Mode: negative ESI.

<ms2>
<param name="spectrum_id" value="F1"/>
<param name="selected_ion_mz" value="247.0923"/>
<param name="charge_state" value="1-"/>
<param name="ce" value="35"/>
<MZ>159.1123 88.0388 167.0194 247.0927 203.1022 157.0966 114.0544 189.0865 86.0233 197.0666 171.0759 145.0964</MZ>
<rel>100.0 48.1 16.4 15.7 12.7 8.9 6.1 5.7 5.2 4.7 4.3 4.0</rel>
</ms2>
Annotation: Ion formula C9H15N2O6-; adduct and structure open. Much of the strong signal is not assigned to this ion. Elutes at 6.9 min.

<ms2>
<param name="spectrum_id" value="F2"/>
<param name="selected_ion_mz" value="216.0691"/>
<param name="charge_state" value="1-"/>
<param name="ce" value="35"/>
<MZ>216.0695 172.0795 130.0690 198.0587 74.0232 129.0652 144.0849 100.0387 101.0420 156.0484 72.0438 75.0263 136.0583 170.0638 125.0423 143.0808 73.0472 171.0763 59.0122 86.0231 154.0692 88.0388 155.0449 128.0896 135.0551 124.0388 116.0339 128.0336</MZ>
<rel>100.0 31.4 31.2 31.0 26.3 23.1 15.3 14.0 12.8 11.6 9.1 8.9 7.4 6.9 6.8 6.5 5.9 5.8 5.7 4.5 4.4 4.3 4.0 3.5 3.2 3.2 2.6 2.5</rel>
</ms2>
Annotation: Best ion formula, uncertain: C9H14NO3S-. Confidence 0.54. Elutes at 7.8 min.
Peaks: 101.0420 C5H9S- | 125.0423 C7H9S- (C2H5NO3 lost) | 130.0690 C6H12NS- (C3H2O3 lost) | 144.0849 C7H14NS- (C2O3 lost) | 154.0692 C8H12NS- (CH2O3 lost) | 156.0484 C7H10NOS- (C2H4O2 lost) | 170.0638 C8H12NOS- (CH2O2 lost) | 172.0795 C8H14NOS- (CO2 lost) | 198.0587 C9H12NO2S- (H2O lost) | 216.0695 C9H14NO3S- (precursor)

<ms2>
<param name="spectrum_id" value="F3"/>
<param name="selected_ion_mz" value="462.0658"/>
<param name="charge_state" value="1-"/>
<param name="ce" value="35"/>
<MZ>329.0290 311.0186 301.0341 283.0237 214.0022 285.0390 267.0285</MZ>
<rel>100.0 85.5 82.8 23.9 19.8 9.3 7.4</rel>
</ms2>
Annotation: Candidate ion formulas, none certain: C12H22N3O12P2- (score 0.27, explains 97%). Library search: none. Elutes at 7.9 min.

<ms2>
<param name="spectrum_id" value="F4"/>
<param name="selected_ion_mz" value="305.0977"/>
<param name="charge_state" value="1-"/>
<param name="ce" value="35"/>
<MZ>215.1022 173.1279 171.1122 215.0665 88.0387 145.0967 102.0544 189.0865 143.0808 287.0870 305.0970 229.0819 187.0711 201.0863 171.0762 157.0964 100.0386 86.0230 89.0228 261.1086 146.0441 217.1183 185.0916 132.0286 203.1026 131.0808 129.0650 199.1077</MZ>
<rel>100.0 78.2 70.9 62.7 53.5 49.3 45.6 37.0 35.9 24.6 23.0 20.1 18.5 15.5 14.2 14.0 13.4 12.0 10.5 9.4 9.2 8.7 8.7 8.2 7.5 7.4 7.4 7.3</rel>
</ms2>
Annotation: Ion C11H17N2O8-, likely [M-H]- of C11H18N2O8; structure open. Elutes at 9.4 min.

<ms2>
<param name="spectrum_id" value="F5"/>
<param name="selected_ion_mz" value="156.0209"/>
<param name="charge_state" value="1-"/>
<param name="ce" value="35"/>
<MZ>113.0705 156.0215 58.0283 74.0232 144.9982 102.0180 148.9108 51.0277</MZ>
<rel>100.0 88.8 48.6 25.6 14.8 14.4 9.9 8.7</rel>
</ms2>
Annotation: Likely multiply charged ion. This ion alone may not settle the call. Confidence 0.90. Elutes at 9.6 min.

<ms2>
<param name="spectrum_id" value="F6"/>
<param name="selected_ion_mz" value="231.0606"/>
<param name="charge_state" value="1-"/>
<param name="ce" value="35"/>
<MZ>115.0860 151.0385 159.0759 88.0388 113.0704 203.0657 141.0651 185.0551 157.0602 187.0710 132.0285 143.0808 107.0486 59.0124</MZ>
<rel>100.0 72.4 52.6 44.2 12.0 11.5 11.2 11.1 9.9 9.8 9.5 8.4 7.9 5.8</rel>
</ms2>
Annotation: Ion formula C8H11N2O6-; adduct and structure open. This ion alone may not settle the call. Much of the strong signal is not assigned to this ion. Elutes at 9.7 min.

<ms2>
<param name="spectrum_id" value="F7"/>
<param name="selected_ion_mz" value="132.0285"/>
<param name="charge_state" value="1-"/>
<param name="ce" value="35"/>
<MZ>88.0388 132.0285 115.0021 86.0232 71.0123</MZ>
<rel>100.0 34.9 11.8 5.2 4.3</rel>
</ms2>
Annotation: Precursor loses NH3 to 115.0021, CO2 to 88.0388. No confident formula. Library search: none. Elutes at 9.8 min.

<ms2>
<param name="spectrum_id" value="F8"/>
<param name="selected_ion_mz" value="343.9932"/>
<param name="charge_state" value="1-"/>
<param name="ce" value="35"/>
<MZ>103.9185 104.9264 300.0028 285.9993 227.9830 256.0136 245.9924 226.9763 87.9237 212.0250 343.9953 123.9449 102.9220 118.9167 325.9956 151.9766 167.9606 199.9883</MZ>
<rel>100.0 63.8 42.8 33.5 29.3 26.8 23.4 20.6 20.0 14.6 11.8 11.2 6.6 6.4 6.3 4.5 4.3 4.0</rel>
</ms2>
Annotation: Likely inorganic or metal-containing ion. Confidence 0.80. Elutes at 10.5 min.

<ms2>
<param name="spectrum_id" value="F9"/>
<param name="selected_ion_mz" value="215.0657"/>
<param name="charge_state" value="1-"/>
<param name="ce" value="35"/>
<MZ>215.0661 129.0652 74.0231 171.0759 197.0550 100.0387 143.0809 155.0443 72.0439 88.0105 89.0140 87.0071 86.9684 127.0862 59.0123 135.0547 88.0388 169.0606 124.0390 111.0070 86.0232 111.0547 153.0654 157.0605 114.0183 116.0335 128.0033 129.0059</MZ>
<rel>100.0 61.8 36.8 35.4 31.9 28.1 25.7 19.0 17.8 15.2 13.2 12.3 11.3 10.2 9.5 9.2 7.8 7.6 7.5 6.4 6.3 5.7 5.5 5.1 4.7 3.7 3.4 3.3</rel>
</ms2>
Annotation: Precursor loses H2O to 197.0550, CO2 to 171.0759, C2H4O2 to 155.0443, C3H2O3 to 129.0652. No confident formula. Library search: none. Elutes at 10.8 min.

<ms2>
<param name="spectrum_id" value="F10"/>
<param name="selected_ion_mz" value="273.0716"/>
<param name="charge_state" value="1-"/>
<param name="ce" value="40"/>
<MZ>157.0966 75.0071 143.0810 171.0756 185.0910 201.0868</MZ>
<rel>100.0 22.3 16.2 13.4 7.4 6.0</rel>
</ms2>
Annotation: Ion formula C10H13N2O7-; adduct and structure open. This ion alone may not settle the call. Much of the strong signal is not assigned to this ion. Elutes at 10.9 min.

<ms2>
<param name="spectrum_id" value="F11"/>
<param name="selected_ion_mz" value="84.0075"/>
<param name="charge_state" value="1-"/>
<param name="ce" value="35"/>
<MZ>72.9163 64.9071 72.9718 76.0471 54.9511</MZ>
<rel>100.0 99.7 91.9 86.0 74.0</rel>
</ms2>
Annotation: Likely inorganic or metal-containing ion. Confidence 0.65. Elutes at 11.0 min.

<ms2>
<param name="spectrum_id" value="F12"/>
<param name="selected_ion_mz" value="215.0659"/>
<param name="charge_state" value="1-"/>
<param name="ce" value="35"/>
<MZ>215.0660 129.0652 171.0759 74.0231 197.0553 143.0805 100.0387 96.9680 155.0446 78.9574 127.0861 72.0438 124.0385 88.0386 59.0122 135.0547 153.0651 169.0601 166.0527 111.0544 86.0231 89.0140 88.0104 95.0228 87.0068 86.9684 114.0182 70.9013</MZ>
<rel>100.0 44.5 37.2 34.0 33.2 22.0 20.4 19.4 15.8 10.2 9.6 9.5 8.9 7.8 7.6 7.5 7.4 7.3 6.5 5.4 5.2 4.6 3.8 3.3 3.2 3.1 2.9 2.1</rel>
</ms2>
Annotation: Precursor loses H2O to 197.0553, CO2 to 171.0759, C2H4O2 to 155.0446, C3H2O3 to 129.0652. No confident formula. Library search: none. Elutes at 11.3 min.

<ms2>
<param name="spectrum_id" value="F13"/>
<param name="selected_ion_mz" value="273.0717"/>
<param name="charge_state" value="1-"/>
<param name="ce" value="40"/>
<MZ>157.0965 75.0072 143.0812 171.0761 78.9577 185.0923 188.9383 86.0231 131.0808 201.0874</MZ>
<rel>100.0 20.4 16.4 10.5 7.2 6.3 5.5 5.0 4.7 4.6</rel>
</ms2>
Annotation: Ion formula C10H13N2O7-; adduct and structure open. This ion alone may not settle the call. Much of the strong signal is not assigned to this ion. Elutes at 11.3 min.

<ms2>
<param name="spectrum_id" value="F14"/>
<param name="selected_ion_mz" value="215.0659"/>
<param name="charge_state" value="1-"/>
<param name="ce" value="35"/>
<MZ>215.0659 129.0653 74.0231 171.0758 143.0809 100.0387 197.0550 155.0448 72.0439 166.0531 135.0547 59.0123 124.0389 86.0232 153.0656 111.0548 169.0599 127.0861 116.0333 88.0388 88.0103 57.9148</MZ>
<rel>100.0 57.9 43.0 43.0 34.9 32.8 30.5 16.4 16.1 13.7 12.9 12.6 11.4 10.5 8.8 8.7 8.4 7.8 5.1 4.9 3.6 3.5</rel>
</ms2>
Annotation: Precursor loses H2O to 197.0550, CO2 to 171.0758, C2H4O2 to 155.0448, C3H2O3 to 129.0653. No confident formula. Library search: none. Elutes at 12.1 min.

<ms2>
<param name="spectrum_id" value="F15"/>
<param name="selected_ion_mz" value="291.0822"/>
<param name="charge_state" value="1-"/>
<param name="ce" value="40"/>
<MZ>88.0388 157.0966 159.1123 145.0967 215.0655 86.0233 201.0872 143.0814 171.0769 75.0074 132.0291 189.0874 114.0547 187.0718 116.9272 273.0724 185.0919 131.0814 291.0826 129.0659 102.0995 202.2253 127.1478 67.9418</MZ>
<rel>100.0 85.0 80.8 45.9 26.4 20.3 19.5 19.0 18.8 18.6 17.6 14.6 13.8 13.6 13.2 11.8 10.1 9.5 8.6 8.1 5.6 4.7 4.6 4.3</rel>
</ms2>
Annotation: Ion formula C10H15N2O8-; adduct and structure open. Elutes at 12.4 min.

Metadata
Sample origin: Mus musculus
Instrument: Thermo Q Exactive Orbitrap
Study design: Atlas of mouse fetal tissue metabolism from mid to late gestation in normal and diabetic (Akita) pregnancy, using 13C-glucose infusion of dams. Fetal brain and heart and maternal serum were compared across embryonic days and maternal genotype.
Time: embryonic day 10
Treatment: 13C-glucose infusion of dam for 3 hours
Genotype: wild type dam
Material: maternal serum
Health: normal pregnancy (euglycemic)
Title: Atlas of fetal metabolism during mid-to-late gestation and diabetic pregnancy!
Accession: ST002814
